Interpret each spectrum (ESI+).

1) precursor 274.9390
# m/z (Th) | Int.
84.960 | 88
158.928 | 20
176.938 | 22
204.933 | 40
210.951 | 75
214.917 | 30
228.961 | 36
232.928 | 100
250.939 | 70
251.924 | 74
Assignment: Reads as inorganic or metal-containing ion. Retention time: 12.2 min.

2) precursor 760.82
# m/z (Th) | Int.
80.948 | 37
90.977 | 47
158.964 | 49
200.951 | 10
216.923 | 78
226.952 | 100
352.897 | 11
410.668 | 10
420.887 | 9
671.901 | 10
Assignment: Likely salt cluster ion: C10H10O20ClNa12+. Retention time: 8.0 min.

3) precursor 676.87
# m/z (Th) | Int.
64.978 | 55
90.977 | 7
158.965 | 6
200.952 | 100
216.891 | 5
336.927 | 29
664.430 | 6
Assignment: Reads as inorganic or metal-containing ion. Retention time: 8.8 min.

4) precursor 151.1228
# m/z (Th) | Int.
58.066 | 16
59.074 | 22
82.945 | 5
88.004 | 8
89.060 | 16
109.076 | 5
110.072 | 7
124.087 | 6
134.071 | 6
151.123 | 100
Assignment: No confident match or formula. Retention time: 9.1 min.

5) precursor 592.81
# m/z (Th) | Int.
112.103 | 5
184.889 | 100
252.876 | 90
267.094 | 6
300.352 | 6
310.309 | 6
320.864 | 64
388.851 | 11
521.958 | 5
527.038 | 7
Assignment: Reads as inorganic or metal-containing ion. Retention time: 9.3 min.

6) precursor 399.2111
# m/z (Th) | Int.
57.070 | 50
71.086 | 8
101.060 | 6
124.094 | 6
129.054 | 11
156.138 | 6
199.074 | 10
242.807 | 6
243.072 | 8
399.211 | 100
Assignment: No confident match or formula. Retention time: 7.9 min.

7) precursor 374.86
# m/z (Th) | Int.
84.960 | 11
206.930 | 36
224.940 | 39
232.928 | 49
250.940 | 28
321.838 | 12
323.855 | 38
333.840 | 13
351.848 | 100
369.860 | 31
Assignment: Reads as inorganic or metal-containing ion. Retention time: 12.2 min.

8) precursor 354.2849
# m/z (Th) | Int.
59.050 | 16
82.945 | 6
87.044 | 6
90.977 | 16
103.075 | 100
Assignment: Not annotated. Retention time: 9.5 min.

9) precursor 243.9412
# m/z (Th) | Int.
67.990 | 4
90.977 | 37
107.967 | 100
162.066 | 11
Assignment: Likely salt cluster ion: C2NO5F3Na3+. Retention time: 11.3 min.

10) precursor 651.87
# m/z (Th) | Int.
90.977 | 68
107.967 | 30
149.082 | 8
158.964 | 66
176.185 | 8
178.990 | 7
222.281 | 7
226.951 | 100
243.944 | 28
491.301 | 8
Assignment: Reads as inorganic or metal-containing ion. Retention time: 9.4 min.

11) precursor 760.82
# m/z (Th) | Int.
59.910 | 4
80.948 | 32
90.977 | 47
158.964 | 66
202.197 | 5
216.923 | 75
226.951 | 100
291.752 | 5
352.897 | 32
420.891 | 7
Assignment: Likely salt cluster ion: C10H10O20ClNa12+. Retention time: 11.8 min.

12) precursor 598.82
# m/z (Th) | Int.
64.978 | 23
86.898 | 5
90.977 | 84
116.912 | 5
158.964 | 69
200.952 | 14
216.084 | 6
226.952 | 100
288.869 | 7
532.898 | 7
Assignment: Reads as inorganic or metal-containing ion. Retention time: 9.0 min.

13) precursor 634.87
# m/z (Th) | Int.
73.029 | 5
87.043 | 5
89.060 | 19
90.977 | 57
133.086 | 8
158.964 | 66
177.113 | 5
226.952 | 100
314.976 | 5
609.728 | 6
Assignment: Reads as inorganic or metal-containing ion. Retention time: 6.7 min.

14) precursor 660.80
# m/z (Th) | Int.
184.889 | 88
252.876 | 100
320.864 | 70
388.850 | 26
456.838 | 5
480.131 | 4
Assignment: Reads as inorganic or metal-containing ion. Retention time: 11.8 min.

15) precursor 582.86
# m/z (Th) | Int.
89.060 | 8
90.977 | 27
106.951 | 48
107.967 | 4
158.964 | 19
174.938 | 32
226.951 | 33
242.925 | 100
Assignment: Reads as inorganic or metal-containing ion. Retention time: 11.9 min.

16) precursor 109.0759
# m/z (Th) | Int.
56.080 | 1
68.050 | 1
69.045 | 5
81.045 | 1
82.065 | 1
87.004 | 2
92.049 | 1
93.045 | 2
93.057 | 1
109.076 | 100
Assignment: Unassigned. Retention time: 9.5 min.

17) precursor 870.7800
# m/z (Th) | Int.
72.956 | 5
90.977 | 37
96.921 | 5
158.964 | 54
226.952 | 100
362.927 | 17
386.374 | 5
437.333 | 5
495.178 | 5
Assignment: Likely salt cluster ion: C9H8O17F12P2Na5K2+. Retention time: 9.3 min.

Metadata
Instrument: Q Exactive
Study design: Human stool samples from people with inflammatory bowel disease were analysed by untargeted LC-MS/MS in positive mode. The set includes solvent blanks, washes, standard mixes and a QC.
Sample metadata: run type: blank; method: C18 reversed-phase, positive mode, Q Exactive
Dataset: SEED - Hyperbaric
Accession: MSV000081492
